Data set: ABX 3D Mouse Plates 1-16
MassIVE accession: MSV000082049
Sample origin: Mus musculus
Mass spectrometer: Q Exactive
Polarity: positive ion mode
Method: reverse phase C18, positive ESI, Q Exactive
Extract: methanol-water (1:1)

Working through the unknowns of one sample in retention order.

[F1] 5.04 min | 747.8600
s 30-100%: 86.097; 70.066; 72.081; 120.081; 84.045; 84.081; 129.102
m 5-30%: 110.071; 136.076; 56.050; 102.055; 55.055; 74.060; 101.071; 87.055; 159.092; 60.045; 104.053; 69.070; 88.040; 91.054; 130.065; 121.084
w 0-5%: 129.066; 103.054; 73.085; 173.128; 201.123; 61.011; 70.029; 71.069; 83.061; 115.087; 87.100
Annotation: Low-mass fragments fit 159.092 C10H11N2+, 136.076 C8H10NO+, 130.065 C9H8N+, 129.102 C6H13N2O+, 120.081 C8H10N+, 110.071 C5H8N3+, 102.055 C4H8NO2+, 101.071 C4H9N2O+, 91.054 C7H7+, 88.040 C3H6NO2+, 87.055 C3H7N2O+, 86.097 C5H12N+, 84.081 C5H10N+, 84.045 C4H6NO+, 74.060 C3H8NO+, 72.081 C4H10N+, 70.066 C4H8N+, 69.070 C5H9+, 60.045 C2H6NO+, 56.050 C3H6N+, 55.055 C4H7+.

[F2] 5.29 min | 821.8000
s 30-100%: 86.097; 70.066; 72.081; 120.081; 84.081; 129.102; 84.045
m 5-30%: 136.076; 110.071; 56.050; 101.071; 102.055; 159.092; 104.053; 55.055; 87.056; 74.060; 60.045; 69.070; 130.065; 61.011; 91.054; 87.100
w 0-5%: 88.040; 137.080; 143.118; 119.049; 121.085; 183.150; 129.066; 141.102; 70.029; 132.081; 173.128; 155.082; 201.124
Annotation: Low-mass fragments fit 159.092 C10H11N2+, 136.076 C8H10NO+, 130.065 C9H8N+, 129.102 C6H13N2O+, 120.081 C8H10N+, 110.071 C5H8N3+, 102.055 C4H8NO2+, 101.071 C4H9N2O+, 91.054 C7H7+, 87.056 C3H7N2O+, 86.097 C5H12N+, 84.081 C5H10N+, 84.045 C4H6NO+, 74.060 C3H8NO+, 72.081 C4H10N+, 70.066 C4H8N+, 69.070 C5H9+, 60.045 C2H6NO+, 56.050 C3H6N+, 55.055 C4H7+.

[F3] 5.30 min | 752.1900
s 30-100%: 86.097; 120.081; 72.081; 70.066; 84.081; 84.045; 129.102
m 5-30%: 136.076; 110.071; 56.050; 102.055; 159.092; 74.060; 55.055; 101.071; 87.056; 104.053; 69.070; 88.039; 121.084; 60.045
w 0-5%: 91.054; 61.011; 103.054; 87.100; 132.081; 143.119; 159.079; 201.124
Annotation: Low-mass fragments fit 159.092 C10H11N2+, 136.076 C8H10NO+, 129.102 C6H13N2O+, 120.081 C8H10N+, 110.071 C5H8N3+, 102.055 C4H8NO2+, 101.071 C4H9N2O+, 88.039 C3H6NO2+, 87.056 C3H7N2O+, 86.097 C5H12N+, 84.081 C5H10N+, 84.045 C4H6NO+, 74.060 C3H8NO+, 72.081 C4H10N+, 70.066 C4H8N+, 69.070 C5H9+, 60.045 C2H6NO+, 56.050 C3H6N+, 55.055 C4H7+.

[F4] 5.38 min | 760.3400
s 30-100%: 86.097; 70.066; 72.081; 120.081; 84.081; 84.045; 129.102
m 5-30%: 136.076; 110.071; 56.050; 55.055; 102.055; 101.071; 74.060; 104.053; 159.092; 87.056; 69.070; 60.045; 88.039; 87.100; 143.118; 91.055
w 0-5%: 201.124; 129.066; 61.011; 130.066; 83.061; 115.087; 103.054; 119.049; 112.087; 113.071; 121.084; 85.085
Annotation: Low-mass fragments fit 159.092 C10H11N2+, 143.118 C7H15N2O+, 136.076 C8H10NO+, 129.102 C6H13N2O+, 120.081 C8H10N+, 110.071 C5H8N3+, 102.055 C4H8NO2+, 101.071 C4H9N2O+, 91.055 C7H7+, 88.039 C3H6NO2+, 87.056 C3H7N2O+, 86.097 C5H12N+, 84.081 C5H10N+, 84.045 C4H6NO+, 74.060 C3H8NO+, 72.081 C4H10N+, 70.066 C4H8N+, 69.070 C5H9+, 60.045 C2H6NO+, 56.050 C3H6N+, 55.055 C4H7+.

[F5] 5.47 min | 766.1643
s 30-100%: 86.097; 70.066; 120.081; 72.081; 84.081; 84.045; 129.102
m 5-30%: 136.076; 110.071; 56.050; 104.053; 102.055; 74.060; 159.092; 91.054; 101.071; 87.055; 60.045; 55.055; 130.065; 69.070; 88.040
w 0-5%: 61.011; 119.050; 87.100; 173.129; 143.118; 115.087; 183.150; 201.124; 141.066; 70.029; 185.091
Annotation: Low-mass fragments fit 159.092 C10H11N2+, 136.076 C8H10NO+, 130.065 C9H8N+, 129.102 C6H13N2O+, 120.081 C8H10N+, 110.071 C5H8N3+, 102.055 C4H8NO2+, 101.071 C4H9N2O+, 91.054 C7H7+, 88.040 C3H6NO2+, 87.055 C3H7N2O+, 86.097 C5H12N+, 84.081 C5H10N+, 84.045 C4H6NO+, 74.060 C3H8NO+, 72.081 C4H10N+, 70.066 C4H8N+, 69.070 C5H9+, 60.045 C2H6NO+, 56.050 C3H6N+, 55.055 C4H7+.

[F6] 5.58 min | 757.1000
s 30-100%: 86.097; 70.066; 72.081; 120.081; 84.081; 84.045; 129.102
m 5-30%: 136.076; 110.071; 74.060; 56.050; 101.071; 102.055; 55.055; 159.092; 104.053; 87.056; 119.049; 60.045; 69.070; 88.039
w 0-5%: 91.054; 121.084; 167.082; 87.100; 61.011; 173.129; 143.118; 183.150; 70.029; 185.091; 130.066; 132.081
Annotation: Low-mass fragments fit 159.092 C10H11N2+, 136.076 C8H10NO+, 129.102 C6H13N2O+, 120.081 C8H10N+, 110.071 C5H8N3+, 102.055 C4H8NO2+, 101.071 C4H9N2O+, 88.039 C3H6NO2+, 87.056 C3H7N2O+, 86.097 C5H12N+, 84.081 C5H10N+, 84.045 C4H6NO+, 74.060 C3H8NO+, 72.081 C4H10N+, 70.066 C4H8N+, 69.070 C5H9+, 60.045 C2H6NO+, 56.050 C3H6N+, 55.055 C4H7+.

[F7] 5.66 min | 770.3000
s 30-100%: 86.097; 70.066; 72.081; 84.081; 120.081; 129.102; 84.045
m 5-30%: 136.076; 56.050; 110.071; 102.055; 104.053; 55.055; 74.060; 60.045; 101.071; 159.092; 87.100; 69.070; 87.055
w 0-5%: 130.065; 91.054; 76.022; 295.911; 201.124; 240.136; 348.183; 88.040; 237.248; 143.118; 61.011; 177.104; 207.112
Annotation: Low-mass fragments fit 159.092 C10H11N2+, 136.076 C8H10NO+, 129.102 C6H13N2O+, 120.081 C8H10N+, 110.071 C5H8N3+, 102.055 C4H8NO2+, 101.071 C4H9N2O+, 87.055 C3H7N2O+, 86.097 C5H12N+, 84.081 C5H10N+, 84.045 C4H6NO+, 74.060 C3H8NO+, 72.081 C4H10N+, 70.066 C4H8N+, 69.070 C5H9+, 60.045 C2H6NO+, 56.050 C3H6N+, 55.055 C4H7+.

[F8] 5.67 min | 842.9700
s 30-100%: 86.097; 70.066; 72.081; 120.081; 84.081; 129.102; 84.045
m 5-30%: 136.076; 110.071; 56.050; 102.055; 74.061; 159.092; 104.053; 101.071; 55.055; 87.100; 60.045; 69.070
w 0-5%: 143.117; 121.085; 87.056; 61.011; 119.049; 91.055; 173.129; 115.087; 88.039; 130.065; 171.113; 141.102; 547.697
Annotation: Low-mass fragments fit 159.092 C10H11N2+, 136.076 C8H10NO+, 129.102 C6H13N2O+, 120.081 C8H10N+, 110.071 C5H8N3+, 102.055 C4H8NO2+, 101.071 C4H9N2O+, 86.097 C5H12N+, 84.081 C5H10N+, 84.045 C4H6NO+, 74.061 C3H8NO+, 72.081 C4H10N+, 70.066 C4H8N+, 69.070 C5H9+, 60.045 C2H6NO+, 56.050 C3H6N+, 55.055 C4H7+.

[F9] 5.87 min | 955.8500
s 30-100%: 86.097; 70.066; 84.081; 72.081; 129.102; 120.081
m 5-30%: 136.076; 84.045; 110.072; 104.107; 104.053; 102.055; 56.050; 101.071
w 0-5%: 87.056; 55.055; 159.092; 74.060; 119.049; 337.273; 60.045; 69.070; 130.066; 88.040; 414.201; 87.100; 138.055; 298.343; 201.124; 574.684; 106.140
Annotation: Low-mass fragments fit 136.076 C8H10NO+, 129.102 C6H13N2O+, 120.081 C8H10N+, 110.072 C5H8N3+, 104.107 C5H14NO+, 102.055 C4H8NO2+, 101.071 C4H9N2O+, 86.097 C5H12N+, 84.081 C5H10N+, 84.045 C4H6NO+, 72.081 C4H10N+, 70.066 C4H8N+, 56.050 C3H6N+.

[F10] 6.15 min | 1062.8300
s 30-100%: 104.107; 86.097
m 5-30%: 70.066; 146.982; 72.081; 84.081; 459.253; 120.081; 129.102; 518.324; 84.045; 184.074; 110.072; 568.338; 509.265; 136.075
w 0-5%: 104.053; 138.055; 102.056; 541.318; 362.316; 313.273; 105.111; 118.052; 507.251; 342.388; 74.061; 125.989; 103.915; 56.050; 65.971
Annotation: Low-mass fragments fit 129.102 C6H13N2O+, 120.081 C8H10N+, 110.072 C5H8N3+, 104.107 C5H14NO+, 86.097 C5H12N+, 84.081 C5H10N+, 84.045 C4H6NO+, 72.081 C4H10N+, 70.066 C4H8N+.

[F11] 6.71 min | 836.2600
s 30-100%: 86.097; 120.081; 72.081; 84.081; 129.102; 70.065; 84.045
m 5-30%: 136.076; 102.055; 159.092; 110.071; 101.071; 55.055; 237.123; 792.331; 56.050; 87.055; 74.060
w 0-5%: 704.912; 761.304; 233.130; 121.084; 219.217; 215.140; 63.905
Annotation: Low-mass fragments fit 159.092 C10H11N2+, 136.076 C8H10NO+, 129.102 C6H13N2O+, 120.081 C8H10N+, 110.071 C5H8N3+, 102.055 C4H8NO2+, 101.071 C4H9N2O+, 87.055 C3H7N2O+, 86.097 C5H12N+, 84.081 C5H10N+, 84.045 C4H6NO+, 74.060 C3H8NO+, 72.081 C4H10N+, 70.065 C4H8N+, 56.050 C3H6N+, 55.055 C4H7+.

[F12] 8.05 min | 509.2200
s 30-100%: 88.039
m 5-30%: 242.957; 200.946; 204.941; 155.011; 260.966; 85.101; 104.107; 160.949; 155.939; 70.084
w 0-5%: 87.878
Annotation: Low-mass fragments fit 104.107 C5H14NO+, 88.039 C3H6NO2+, 85.101 C6H13+.

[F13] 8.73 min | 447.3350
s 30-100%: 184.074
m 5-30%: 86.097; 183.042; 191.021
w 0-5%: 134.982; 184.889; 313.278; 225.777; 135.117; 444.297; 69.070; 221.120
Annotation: Low-mass fragments fit 86.097 C5H12N+. Ranked ion formulas (unconfirmed): C23H48N2O4P+ (68% of fragment height).
